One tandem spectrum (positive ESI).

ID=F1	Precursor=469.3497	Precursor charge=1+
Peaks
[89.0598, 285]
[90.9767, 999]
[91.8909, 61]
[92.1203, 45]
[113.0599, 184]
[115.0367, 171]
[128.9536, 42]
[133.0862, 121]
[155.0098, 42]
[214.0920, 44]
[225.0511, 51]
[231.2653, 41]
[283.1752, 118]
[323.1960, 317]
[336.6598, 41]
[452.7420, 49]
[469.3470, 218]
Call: Low-mass fragments fit 133.0862 C6H13O3+, 113.0599 C6H9O2+, 89.0598 C4H9O2+. No confident formula. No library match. It comes off at 6.3 min.

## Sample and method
Sample origin: Homo sapiens
Instrument: Q Exactive
Study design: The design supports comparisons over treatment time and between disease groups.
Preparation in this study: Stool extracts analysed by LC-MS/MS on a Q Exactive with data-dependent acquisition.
Sample: time: week 1; clinical group: inflammatory bowel disease; material: feces
Data set: Untargeted Metabolomics Samples UCSD
